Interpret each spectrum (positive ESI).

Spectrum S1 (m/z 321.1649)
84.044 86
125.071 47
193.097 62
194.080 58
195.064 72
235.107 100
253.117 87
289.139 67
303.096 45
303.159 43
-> Ion C13H25N2O7+, likely [M+H]+ of C13H24N2O7; structure open. Estimated probability 0.88. Observed at 2.4 min.
Assigned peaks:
- 289.139 C12H21N2O6+ (loss of CH4O)
- 253.117 C12H17N2O4+ (loss of CH8O3)
- 235.107 C12H15N2O3+ (loss of CH10O4)
- 195.064 C10H11O4+
- 194.080 C10H12NO3+
- 193.097 C10H13N2O2+
- 125.071 C6H9N2O+
- 84.044 C4H6NO+

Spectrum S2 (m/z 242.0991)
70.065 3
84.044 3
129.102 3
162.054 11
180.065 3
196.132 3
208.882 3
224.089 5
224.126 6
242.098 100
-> Best ion formula, uncertain: C9H17NNaO5+. Observed at 2.5 min.

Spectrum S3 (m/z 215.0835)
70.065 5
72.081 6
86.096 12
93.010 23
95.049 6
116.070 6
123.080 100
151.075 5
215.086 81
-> By mass alone: 123.080 C8H11O+, 116.070 C5H10NO2+, 95.049 C6H7O+, 86.096 C5H12N+, 72.081 C4H10N+. Observed at 2.6 min.

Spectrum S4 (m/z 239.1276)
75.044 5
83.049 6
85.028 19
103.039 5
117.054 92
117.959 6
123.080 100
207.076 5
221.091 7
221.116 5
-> Ion C13H19O4+, likely [M+H]+ of C13H18O4; structure open. Estimated probability 0.83. Observed at 2.6 min.
Assigned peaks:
- 221.116 C13H17O3+ (loss of H2O)
- 123.080 C8H11O+
- 117.054 C5H9O3+
- 103.039 C4H7O3+
- 85.028 C4H5O2+
- 83.049 C5H7O+
- 75.044 C3H7O2+

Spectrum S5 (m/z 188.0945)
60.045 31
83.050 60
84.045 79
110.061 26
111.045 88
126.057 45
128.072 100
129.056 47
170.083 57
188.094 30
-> Losses from the precursor: H2O to 170.083, C2H4O2 to 128.072. Observed at 2.8 min.

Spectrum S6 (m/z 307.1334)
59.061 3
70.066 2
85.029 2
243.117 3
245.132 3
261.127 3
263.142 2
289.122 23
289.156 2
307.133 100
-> Likely calcium adduct ion: CaC17H24ONa+. Estimated probability 0.55. Observed at 2.8 min.

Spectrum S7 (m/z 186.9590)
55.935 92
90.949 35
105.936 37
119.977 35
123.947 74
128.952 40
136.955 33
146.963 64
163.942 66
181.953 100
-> Reads as inorganic or metal-containing ion. Estimated probability 0.80. Observed at 2.8 min.

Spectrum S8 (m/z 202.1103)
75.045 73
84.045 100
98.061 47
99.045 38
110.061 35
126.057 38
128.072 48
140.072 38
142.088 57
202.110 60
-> Losses from the precursor: C2H4O2 to 142.088. Observed at 2.8 min.

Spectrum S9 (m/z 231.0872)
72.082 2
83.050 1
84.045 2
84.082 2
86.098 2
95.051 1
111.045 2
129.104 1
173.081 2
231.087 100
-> By mass alone: 173.081 C8H13O4+. Observed at 2.8 min.

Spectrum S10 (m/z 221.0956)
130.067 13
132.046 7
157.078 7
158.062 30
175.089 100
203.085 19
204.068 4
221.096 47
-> Losses from the precursor: H2O to 203.085, CH2O2 to 175.089. Formula candidates: C8H17N2O3S+ (score 0.56, explains 48%). Top candidate: [M+H]+ of C8H16N2O3S. If C8H17N2O3S+: fragment formulas: 204.068 C8H14NO3S+, 203.085 C8H15N2O2S+, 175.089 C7H15N2OS+, 158.062 C7H12NOS+, 157.078 C7H13N2S+. Observed at 2.8 min.

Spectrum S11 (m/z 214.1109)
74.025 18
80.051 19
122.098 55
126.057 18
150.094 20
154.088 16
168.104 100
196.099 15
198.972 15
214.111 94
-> Losses from the precursor: H2O to 196.099, CH2O2 to 168.104. Observed at 2.8 min.

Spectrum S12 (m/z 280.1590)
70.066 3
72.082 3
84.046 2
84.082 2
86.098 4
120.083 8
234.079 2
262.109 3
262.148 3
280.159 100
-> Losses from the precursor: H2O to 262.148. Observed at 2.9 min.

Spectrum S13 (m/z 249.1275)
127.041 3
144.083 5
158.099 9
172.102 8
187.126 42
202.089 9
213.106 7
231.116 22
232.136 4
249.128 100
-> Losses from the precursor: H2O to 231.116, 2 H2O to 213.106. Observed at 2.9 min.

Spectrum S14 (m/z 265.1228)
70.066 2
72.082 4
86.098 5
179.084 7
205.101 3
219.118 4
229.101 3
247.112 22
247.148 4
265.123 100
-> Losses from the precursor: H2O to 247.112, 2 H2O to 229.101, CH2O2 to 219.118, C2H4O2 to 205.101. Observed at 2.9 min.

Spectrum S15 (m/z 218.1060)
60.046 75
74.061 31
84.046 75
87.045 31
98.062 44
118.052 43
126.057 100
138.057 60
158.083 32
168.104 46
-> Unassigned. Observed at 2.9 min.

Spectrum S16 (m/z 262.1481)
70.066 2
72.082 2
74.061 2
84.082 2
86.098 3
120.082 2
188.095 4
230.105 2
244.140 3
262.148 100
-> Unknown. Observed at 2.9 min.

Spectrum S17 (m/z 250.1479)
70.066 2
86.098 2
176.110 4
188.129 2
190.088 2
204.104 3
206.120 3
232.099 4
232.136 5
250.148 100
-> Losses from the precursor: H2O to 232.136. Observed at 3.0 min.

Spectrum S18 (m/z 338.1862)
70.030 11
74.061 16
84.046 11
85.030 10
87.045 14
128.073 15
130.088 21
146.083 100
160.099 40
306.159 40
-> Losses from the precursor: CH4O to 306.159. Formula candidates: C20H24N3O2+ (score 0.10, explains 33%). Observed at 3.0 min.

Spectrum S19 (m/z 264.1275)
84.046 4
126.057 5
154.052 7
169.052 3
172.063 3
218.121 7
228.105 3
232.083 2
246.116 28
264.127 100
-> Losses from the precursor: H2O to 246.116, 2 H2O to 228.105. Observed at 3.0 min.

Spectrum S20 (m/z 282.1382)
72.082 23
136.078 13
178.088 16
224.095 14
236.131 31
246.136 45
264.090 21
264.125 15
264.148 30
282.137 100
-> Unknown. Observed at 3.1 min.

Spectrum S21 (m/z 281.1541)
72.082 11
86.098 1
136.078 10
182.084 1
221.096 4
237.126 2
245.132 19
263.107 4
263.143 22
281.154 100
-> Losses from the precursor: H2O to 263.143, 2 H2O to 245.132. Observed at 3.1 min.

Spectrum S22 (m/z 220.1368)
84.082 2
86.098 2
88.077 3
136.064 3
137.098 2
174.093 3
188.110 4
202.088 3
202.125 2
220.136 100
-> Losses from the precursor: H2O to 202.125, CH4O to 188.110. Observed at 3.1 min.

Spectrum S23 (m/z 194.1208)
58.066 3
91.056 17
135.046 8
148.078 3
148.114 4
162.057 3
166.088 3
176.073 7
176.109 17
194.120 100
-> Losses from the precursor: H2O to 176.109, C2H4 to 166.088, CH2O2 to 148.114, C3H9N to 135.046. Observed at 3.1 min.

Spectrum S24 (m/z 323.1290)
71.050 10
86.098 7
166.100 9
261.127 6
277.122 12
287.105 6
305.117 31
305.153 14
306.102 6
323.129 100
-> Likely calcium adduct ion: CaC17H24O2Na+. Estimated probability 0.53. Observed at 3.1 min.

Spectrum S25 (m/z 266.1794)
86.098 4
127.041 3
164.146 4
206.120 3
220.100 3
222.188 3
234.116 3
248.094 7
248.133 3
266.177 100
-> Losses from the precursor: CO2 to 222.188. Observed at 3.1 min.

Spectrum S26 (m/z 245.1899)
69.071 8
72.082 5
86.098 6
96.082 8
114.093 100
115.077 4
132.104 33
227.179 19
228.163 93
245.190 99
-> Best ion formula, uncertain: C17H25O+. This spectrum alone may not be enough to confirm it. Observed at 3.2 min.

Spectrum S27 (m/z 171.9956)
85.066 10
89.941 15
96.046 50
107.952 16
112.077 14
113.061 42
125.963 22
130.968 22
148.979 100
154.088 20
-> Likely calcium adduct ion: CaC6H9OCl+. Estimated probability 0.54. Observed at 3.2 min.

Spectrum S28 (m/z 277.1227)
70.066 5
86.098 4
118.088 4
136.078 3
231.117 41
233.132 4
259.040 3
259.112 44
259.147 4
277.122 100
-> Losses from the precursor: H2O to 259.112, CH2O2 to 231.117. Observed at 3.2 min.

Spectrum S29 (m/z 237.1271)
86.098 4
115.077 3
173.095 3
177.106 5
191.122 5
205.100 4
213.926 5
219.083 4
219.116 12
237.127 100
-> Losses from the precursor: H2O to 219.116, CH4O to 205.100, CH2O2 to 191.122, C2H4O2 to 177.106. Observed at 3.2 min.

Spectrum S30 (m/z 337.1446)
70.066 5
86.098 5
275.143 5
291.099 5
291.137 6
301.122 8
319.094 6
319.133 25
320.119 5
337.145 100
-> Reads as metal adduct ion. Estimated probability 0.54. Observed at 3.2 min.

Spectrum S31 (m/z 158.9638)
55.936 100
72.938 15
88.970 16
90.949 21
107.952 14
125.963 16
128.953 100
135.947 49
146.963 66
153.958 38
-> Reads as inorganic or metal-containing ion. Estimated probability 0.80. Observed at 3.2 min.

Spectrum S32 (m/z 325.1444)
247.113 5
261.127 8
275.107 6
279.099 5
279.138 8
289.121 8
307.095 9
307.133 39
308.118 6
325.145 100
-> Losses from the precursor: NH3 to 308.118, H2O to 307.133. Observed at 3.2 min.

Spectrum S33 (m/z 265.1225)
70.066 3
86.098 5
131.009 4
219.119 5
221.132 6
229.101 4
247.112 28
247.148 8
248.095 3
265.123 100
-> Losses from the precursor: NH3 to 248.095, H2O to 247.112, 2 H2O to 229.101, CO2 to 221.132. Observed at 3.2 min.

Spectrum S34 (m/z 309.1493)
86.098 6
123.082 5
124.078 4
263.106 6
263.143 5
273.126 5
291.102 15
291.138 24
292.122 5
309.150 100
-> Losses from the precursor: NH3 to 292.122, H2O to 291.138, CH2O2 to 263.143. Observed at 3.2 min.

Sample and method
Source given for the study: environmental samples
Material: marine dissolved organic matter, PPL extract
Extract: PPL solid-phase extraction
Method: laboratory 16
Project: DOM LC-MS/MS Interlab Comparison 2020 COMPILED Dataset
